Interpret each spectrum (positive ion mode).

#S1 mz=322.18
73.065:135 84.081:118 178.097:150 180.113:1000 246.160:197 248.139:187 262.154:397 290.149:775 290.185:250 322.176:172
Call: Low-mass fragments fit 84.081 C5H10N+, 73.065 C4H9O+. Retention 3.1 min.

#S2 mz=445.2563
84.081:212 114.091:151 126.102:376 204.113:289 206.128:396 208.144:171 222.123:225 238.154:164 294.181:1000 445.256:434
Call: Low-mass fragments fit 114.091 C6H12NO+, 84.081 C5H10N+. Retention 3.1 min.

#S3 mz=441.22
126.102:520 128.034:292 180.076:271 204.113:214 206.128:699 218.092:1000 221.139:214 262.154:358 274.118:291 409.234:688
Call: Low-mass fragments fit 128.034 C5H6NO3+. Retention 3.0 min.

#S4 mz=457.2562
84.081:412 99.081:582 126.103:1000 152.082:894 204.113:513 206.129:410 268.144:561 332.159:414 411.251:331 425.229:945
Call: Low-mass fragments fit 152.082 C7H10N3O+, 99.081 C6H11O+, 84.081 C5H10N+. Retention 3.1 min.

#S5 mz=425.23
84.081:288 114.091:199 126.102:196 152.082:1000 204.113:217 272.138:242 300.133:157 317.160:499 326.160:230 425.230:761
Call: Low-mass fragments fit 152.082 C7H10N3O+, 114.091 C6H12NO+, 84.081 C5H10N+. Retention 3.0 min.

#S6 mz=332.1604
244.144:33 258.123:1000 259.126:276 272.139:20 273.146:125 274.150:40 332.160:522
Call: Unassigned. Retention 3.1 min.

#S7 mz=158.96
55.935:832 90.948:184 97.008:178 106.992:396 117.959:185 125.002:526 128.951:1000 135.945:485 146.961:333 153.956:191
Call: Reads as inorganic or metal-containing ion. Retention 3.0 min.

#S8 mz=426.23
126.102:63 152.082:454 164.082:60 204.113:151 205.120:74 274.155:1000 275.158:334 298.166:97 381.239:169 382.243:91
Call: Low-mass fragments fit 152.082 C7H10N3O+. Retention 3.1 min.

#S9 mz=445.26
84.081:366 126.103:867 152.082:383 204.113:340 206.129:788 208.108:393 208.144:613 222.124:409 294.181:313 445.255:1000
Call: Low-mass fragments fit 152.082 C7H10N3O+, 84.081 C5H10N+. Retention 3.0 min.

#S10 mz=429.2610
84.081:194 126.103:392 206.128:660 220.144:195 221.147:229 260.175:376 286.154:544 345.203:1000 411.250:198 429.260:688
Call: Low-mass fragments fit 84.081 C5H10N+. Retention 3.0 min.

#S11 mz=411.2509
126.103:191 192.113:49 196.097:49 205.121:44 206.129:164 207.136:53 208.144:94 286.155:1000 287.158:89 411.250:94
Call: Unassigned. Retention 3.2 min.

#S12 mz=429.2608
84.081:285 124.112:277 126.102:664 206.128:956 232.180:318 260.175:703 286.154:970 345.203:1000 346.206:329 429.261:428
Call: Low-mass fragments fit 124.112 C8H14N+, 84.081 C5H10N+. Retention 3.0 min.

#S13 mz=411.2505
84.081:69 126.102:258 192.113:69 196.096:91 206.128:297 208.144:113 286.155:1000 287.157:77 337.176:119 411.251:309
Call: Low-mass fragments fit 84.081 C5H10N+. Retention 3.0 min.

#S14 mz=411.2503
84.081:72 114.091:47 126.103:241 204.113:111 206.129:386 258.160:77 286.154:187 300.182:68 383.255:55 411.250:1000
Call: Possibly a dimer of the ion at 206.129. Low-mass fragments fit 114.091 C6H12NO+, 84.081 C5H10N+. Retention 3.1 min.

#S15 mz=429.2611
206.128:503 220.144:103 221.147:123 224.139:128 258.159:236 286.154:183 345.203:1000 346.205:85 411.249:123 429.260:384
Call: No confident match or formula. Retention 3.1 min.

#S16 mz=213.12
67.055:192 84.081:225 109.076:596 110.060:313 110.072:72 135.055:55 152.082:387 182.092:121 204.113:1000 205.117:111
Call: Low-mass fragments fit 152.082 C7H10N3O+, 84.081 C5H10N+. Retention 3.2 min.

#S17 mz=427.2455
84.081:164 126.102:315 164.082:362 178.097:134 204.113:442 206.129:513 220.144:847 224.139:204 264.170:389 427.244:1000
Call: Low-mass fragments fit 84.081 C5H10N+. Retention 3.1 min.

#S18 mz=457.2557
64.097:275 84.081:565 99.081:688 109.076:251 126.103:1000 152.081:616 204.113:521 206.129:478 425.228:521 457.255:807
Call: Low-mass fragments fit 152.081 C7H10N3O+, 109.076 C6H9N2+, 99.081 C6H11O+, 84.081 C5H10N+. Retention 3.2 min.

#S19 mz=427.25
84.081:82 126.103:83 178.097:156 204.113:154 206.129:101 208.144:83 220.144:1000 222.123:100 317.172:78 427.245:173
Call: Low-mass fragments fit 84.081 C5H10N+. Retention 3.0 min.

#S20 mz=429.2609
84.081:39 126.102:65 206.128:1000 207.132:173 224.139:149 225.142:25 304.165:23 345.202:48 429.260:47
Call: No confident match or formula. Retention 3.1 min.

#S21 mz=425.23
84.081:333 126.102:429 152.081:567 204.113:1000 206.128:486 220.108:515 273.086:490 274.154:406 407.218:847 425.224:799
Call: Low-mass fragments fit 152.081 C7H10N3O+, 84.081 C5H10N+. Retention 3.1 min.

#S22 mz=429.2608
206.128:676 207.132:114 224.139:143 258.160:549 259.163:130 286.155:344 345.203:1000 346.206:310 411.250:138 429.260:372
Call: No annotation. Retention 3.1 min.

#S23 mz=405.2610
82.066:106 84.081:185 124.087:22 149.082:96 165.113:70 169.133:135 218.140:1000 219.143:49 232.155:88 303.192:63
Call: Low-mass fragments fit 84.081 C5H10N+, 82.066 C5H8N+. Retention 3.2 min.

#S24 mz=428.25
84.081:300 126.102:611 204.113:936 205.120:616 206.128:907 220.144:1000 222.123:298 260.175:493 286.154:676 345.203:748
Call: Low-mass fragments fit 84.081 C5H10N+. Retention 3.0 min.

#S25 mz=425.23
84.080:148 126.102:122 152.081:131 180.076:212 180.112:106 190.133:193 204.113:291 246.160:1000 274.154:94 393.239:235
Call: Low-mass fragments fit 152.081 C7H10N3O+. Retention 3.0 min.

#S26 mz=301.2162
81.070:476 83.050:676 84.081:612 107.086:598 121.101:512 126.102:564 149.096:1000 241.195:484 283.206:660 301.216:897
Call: Low-mass fragments fit 121.101 C9H13+, 107.086 C8H11+, 84.081 C5H10N+, 83.050 C5H7O+, 81.070 C6H9+. Retention 3.1 min.

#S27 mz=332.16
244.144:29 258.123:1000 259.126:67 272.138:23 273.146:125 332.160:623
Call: No confident match or formula. Retention 3.1 min.

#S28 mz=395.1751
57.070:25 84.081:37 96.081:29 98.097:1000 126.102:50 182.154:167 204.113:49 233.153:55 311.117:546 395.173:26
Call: Low-mass fragments fit 98.097 C6H12N+. Retention 3.2 min.

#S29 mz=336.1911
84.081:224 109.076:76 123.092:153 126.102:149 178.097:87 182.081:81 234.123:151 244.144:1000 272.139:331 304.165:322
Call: Low-mass fragments fit 123.092 C7H11N2+, 109.076 C6H9N2+, 84.081 C5H10N+. Retention 3.0 min.

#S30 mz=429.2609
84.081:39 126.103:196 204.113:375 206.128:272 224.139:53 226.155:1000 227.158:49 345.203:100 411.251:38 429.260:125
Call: No confident match or formula. Retention 3.2 min.

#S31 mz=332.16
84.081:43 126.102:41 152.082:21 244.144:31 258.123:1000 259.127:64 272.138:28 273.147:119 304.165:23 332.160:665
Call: Unknown. Retention 3.2 min.

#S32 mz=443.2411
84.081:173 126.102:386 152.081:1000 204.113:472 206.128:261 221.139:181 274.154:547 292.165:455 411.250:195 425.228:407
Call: Low-mass fragments fit 152.081 C7H10N3O+, 84.081 C5H10N+. Retention 3.0 min.

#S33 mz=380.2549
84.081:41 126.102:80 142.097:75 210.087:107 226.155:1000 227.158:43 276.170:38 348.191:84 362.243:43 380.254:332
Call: Low-mass fragments fit 142.097 C6H12N3O+. Retention 3.0 min.

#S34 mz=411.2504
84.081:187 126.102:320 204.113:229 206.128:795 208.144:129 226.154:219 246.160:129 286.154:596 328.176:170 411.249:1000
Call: Possibly a dimer of the ion at 206.128. Low-mass fragments fit 84.081 C5H10N+. Retention 3.1 min.

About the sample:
Organism or sample type: Euphorbiaceae
Acquired on: Q-Exactive Plus
Study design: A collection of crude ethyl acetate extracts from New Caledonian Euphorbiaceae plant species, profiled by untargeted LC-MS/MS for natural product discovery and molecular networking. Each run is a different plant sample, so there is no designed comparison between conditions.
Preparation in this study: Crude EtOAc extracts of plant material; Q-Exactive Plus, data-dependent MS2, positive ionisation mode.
Extract: ethyl acetate
Method: Q-Exactive Plus, ddMS2, positive mode
Material: plant crude extract
Setting: New Caledonia
Project: New Caledonian Euphorbiaceae part1
Keywords: euphorbiaceae, new-caledonia
